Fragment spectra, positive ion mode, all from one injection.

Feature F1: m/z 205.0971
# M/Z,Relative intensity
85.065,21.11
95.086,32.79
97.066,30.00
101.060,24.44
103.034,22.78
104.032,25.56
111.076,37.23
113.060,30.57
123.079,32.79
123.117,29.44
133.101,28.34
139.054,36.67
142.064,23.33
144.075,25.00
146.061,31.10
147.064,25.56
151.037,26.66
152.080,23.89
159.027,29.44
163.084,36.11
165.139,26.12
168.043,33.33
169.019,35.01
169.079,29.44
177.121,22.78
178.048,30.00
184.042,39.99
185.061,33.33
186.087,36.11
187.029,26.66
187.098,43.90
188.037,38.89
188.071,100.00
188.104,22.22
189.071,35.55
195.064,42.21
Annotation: Likely formula C11H12N2O2 ([M+H]+, ion C11H13N2O2+). Some main peaks are unassigned, so the spectrum may be mixed. tR 1.5 min.

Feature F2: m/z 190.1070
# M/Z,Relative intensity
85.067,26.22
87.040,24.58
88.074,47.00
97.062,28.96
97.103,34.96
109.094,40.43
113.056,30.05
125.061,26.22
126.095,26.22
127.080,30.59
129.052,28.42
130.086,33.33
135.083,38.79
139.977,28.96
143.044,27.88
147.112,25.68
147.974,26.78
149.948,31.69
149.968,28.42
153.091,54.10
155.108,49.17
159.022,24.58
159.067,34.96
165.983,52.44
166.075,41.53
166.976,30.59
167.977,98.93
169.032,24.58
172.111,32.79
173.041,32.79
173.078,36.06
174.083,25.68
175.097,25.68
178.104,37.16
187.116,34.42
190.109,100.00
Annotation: Mass differences fit C2H4O2 to 130.086. tR 1.6 min.

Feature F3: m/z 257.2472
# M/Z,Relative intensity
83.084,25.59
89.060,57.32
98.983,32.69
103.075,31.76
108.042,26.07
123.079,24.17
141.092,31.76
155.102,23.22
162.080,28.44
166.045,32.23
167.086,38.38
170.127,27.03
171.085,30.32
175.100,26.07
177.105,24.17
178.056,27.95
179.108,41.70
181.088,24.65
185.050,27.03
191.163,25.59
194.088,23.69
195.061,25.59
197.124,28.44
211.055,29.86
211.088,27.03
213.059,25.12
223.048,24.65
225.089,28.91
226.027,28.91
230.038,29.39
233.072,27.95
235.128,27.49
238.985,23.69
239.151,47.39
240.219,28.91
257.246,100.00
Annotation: Tentative composition C16H33O2+. Some main peaks are unassigned, so the spectrum may be mixed. tR 1.6 min.

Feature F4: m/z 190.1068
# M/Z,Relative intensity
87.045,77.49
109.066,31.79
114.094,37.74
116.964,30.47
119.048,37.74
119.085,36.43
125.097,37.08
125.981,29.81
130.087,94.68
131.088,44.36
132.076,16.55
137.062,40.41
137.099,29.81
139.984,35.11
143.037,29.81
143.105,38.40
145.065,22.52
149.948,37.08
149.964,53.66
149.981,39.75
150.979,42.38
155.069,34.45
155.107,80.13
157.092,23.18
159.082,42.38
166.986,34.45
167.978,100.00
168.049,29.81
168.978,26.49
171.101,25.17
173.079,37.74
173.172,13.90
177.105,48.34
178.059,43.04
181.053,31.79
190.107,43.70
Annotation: Tentative composition C8H16NO4+. Some main peaks are unassigned, so the spectrum may be mixed. tR 1.6 min.

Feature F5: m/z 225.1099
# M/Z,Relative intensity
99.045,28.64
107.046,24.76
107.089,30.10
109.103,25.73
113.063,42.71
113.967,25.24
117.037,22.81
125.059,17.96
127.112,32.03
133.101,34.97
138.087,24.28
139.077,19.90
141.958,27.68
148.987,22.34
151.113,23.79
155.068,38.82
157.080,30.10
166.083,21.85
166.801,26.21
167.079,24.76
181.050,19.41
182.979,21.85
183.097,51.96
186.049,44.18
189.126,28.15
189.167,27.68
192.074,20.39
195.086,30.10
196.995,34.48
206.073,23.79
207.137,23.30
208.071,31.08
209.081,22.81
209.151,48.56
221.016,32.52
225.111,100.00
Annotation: Fragments with one fitting formula: 127.112 C8H15O+, 99.045 C5H7O2+. tR 1.7 min.

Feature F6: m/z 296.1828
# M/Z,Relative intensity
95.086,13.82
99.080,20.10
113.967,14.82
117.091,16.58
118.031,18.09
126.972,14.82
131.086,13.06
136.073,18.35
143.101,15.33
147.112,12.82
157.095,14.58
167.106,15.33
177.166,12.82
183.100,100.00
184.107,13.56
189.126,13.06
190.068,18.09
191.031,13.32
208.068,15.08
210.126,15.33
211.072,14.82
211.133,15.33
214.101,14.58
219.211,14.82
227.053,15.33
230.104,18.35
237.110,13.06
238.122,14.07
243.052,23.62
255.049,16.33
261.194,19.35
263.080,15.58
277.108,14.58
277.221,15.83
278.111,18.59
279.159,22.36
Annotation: Mass differences fit C3H9N to 237.110. Fragments with one fitting formula: 147.112 C6H15N2O2+, 95.086 C7H11+. tR 1.7 min.

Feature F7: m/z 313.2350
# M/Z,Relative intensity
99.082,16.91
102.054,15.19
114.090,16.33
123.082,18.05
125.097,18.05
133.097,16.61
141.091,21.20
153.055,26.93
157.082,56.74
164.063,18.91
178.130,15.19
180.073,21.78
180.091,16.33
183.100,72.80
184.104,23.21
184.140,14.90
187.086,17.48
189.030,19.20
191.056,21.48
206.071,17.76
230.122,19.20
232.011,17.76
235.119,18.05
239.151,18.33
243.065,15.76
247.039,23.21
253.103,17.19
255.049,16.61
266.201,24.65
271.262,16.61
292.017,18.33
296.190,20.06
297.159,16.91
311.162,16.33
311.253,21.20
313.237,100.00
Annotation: Fragments with one fitting formula: 102.054 C4H8NO2+. tR 1.8 min.

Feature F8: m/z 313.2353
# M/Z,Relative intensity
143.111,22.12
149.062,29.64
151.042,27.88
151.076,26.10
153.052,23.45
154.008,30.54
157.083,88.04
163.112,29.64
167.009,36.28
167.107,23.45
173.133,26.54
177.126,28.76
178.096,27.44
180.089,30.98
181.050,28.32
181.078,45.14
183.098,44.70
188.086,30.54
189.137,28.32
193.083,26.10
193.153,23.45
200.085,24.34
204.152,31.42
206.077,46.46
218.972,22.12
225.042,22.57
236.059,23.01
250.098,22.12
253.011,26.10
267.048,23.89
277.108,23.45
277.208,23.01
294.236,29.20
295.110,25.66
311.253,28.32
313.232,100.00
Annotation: Unknown. tR 1.8 min.

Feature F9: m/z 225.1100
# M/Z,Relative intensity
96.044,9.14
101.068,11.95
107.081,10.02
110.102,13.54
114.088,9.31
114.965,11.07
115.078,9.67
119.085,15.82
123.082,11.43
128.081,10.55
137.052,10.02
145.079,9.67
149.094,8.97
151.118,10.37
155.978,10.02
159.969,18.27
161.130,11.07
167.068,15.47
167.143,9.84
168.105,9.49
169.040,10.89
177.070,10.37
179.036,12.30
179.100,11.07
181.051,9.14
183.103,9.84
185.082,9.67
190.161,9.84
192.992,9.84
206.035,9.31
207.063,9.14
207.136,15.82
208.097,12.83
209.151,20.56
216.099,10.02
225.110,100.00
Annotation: Tentative composition C10H18NaO4+. This spectrum alone may not be enough to confirm it. tR 1.8 min.

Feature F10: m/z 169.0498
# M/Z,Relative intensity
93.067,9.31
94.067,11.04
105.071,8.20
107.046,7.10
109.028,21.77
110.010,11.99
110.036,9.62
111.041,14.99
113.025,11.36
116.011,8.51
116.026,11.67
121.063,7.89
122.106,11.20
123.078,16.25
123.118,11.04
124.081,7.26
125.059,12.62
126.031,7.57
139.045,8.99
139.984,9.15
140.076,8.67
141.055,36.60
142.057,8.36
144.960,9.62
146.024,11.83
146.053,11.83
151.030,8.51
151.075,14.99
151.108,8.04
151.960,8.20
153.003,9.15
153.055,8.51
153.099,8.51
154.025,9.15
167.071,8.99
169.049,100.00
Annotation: Composition C8H9O4+; not identified further. tR 1.8 min.

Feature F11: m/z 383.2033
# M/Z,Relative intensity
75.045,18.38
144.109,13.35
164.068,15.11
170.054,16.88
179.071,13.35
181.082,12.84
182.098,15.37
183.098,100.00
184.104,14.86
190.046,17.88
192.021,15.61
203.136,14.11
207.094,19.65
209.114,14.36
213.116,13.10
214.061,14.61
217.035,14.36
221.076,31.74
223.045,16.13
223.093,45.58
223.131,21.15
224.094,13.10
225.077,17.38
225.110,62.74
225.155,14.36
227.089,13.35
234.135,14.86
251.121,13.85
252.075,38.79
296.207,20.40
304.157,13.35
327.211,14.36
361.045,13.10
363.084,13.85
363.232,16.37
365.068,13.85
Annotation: Fragments with one fitting formula: 75.045 C3H7O2+. tR 1.9 min.

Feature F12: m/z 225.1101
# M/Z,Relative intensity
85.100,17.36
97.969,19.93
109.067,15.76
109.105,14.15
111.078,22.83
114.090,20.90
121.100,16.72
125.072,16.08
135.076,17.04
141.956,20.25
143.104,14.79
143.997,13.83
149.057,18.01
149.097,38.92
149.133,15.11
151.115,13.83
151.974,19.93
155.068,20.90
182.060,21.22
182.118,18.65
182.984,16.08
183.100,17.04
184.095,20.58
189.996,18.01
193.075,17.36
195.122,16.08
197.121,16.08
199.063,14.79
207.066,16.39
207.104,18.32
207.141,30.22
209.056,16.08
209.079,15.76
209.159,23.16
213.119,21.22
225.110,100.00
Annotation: Tentative composition C10H18NaO4+. This spectrum alone may not be enough to confirm it. Some main peaks are unassigned, so the spectrum may be mixed. tR 1.9 min.

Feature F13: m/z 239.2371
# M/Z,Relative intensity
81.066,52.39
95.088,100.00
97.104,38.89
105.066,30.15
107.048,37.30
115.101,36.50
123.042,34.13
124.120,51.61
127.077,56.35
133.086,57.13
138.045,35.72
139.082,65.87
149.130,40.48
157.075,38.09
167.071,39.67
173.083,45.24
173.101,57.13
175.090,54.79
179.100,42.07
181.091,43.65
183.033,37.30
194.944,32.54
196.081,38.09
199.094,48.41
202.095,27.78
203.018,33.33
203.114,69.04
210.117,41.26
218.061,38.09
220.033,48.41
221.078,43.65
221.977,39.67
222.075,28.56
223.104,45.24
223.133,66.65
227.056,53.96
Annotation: Tentative composition C16H31O+. Some main peaks are unassigned, so the spectrum may be mixed. tR 1.9 min.

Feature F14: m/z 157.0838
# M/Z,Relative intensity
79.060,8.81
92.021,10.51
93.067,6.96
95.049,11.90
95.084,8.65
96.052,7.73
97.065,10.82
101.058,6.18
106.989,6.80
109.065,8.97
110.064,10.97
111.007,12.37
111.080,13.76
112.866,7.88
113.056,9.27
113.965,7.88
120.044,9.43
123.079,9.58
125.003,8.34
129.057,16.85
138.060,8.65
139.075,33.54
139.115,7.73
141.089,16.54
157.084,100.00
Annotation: Composition C6H14NaO3+; not identified further. This ion alone may not settle the call. tR 1.9 min.

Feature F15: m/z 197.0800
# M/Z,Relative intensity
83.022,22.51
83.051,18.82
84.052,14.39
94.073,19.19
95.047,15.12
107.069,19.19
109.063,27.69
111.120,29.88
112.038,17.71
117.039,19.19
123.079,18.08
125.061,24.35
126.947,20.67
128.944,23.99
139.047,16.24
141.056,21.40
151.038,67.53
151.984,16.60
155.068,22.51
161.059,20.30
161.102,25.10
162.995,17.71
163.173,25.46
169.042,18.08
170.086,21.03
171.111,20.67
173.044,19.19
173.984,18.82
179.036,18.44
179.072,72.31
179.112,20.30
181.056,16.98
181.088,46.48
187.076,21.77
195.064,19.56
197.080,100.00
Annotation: Tentative composition C10H13O4+. This spectrum alone may not be enough to confirm it. Some main peaks are unassigned, so the spectrum may be mixed. tR 1.9 min.

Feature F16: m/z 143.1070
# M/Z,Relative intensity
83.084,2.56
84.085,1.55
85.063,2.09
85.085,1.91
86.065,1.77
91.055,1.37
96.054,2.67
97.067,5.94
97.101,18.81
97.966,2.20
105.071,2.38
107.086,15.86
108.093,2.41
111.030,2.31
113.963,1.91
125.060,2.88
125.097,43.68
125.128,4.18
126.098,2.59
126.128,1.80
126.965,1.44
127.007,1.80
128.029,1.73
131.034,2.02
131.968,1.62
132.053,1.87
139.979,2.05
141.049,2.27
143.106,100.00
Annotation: Likely formula C8H14O2 ([M+H]+, ion C8H15O2+). A better scan would help confirm this. Estimated probability 0.77. tR 1.9 min.
Peaks:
143.106 precursor
125.097 C8H13O+ (H2O lost)
107.086 C8H11+ (2 H2O lost)
97.101 C7H13+ (CH2O2 lost)
83.084 C6H11+ (C2H4O2 lost)
Ranked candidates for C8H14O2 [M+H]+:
gamma-Octanolactone, CCCCC1CCC(=O)O1 11%
4,6-dimethyloxepan-2-one, CC1COC(=O)CC(C)C1 4%
2,2,5,5-tetramethyloxolan-3-one, CC1(C)CC(=O)C(C)(C)O1 3%
4-hydroxy-6-methylhept-3-en-2-one, CC(=O)C=C(O)CC(C)C 3%
not listed 79%

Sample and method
Organism: Homo sapiens
Acquired on: maXis
Study design: MS/MS data were collected from the skin of people living in towns and from surfaces in their homes (walls and floors of living room, bedroom, kitchen and bathroom). The study looks at how urbanization and house features shape the chemistry of skin and the built environment.
Material: house floor surface swab
Study: Amazon urbanization skin and environmental samples
Repository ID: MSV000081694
